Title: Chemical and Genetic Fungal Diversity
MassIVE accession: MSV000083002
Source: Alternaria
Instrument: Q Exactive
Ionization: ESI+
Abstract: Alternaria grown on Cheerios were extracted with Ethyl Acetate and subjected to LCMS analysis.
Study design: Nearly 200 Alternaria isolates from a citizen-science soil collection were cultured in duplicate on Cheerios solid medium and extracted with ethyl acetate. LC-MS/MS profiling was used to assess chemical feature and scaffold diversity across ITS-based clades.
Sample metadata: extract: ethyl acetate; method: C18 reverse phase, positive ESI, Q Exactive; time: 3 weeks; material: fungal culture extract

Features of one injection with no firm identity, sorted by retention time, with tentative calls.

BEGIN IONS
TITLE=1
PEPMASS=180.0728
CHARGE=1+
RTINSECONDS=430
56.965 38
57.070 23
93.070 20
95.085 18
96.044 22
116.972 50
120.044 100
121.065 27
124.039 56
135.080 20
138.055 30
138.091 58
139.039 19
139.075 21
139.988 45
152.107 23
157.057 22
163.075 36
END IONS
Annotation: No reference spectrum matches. No formula scored well. Fragments with one fitting formula: 96.044 C5H6NO+, 57.070 C4H9+.

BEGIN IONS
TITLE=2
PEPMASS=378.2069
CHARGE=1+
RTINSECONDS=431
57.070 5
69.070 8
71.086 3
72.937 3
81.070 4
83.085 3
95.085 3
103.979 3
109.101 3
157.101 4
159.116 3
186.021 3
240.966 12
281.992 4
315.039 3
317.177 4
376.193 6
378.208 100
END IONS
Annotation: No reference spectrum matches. No formula scored well. Fragments with one fitting formula: 159.116 C12H15+, 157.101 C12H13+, 109.101 C8H13+, 95.085 C7H11+, 83.085 C6H11+, 81.070 C6H9+, 71.086 C5H11+, 69.070 C5H9+, 57.070 C4H9+.

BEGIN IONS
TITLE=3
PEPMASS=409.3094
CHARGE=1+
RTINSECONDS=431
57.070 19 C4H9+
69.070 94 C5H9+
83.085 33 C6H11+
95.085 23 C7H11+
107.085 21 C8H11+
133.101 21 C10H13+
145.101 20 C11H13+
147.116 20 C11H15+
177.052 45
267.174 18 C19H23O+
350.235 20
362.236 92
363.242 45
367.223 97
368.227 50
381.314 34 C27H41O+ (CO lost)
391.299 44 C28H39O+ (H2O lost)
409.312 100 precursor
END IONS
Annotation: Tentative composition C28H41O2+. Estimated probability 0.81.

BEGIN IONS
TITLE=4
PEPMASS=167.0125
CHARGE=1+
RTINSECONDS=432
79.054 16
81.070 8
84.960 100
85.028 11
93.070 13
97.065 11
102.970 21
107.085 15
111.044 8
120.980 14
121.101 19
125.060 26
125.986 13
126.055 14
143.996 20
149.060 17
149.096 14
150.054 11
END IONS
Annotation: Likely calcium adduct ion: CaC5H7N2O2+. This scan alone may not settle the call. Estimated probability 0.87.

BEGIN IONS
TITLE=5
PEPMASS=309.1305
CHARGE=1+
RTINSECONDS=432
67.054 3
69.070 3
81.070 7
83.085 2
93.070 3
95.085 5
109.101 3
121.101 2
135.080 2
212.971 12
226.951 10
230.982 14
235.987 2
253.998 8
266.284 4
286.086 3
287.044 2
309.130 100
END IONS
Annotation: Tentative composition C14H22NaO6+. This scan alone may not settle the call.

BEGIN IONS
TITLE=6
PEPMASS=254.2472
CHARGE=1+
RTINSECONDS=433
57.070 22 C4H9+
69.070 30 C5H9+
71.085 13 C5H11+
81.070 19 C6H9+
83.085 43 C6H11+
95.085 17 C7H11+
97.101 30 C7H13+
100.075 14 C5H10NO+
109.101 14 C8H13+
111.117 13 C8H15+
114.091 14 C6H12NO+
121.101 15 C9H13+
123.117 10 C9H15+
135.116 18 C10H15+
149.132 14
219.210 35 C16H27+ (H2O + NH3 lost)
237.221 30 C16H29O+ (NH3 lost)
254.247 100 precursor
END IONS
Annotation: Likely formula C16H31NO ([M+H]+, ion C16H32NO+). Class: Fatty Acyls. Estimated probability 0.75.

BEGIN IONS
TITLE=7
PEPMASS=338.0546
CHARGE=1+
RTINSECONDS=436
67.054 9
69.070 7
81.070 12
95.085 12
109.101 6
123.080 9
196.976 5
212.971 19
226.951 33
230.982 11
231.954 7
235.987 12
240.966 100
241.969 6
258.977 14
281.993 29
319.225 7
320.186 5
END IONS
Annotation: Reads as inorganic or metal-containing ion. This scan alone may not settle the call. Estimated probability 0.78.

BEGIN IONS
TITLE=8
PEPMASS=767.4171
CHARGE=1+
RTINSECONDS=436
99.079 3
261.156 4 C13H22N2NaO2+
360.224 7 C18H31N3NaO3+
380.193 4 C20H27N3NaO3+
448.256 4 C25H35N3NaO3+
449.199 8 C19H30N4NaO7+
463.179 4 C19H28N4NaO8+
495.219 3
513.230 4 C24H34N4NaO7+
521.260 3
531.239 16
549.251 39 C24H38N4NaO9+
550.254 7
581.293 5 C29H42N4NaO7+
681.344 8 C34H50N4NaO9+ (C5H10O lost)
749.406 29 C39H58N4NaO9+ (H2O lost)
750.408 10
767.416 100 precursor
END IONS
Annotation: Likely formula C39H60N4O10 ([M+Na]+, ion C39H60N4NaO10+). This ion alone may not settle the call. Estimated probability 0.74.
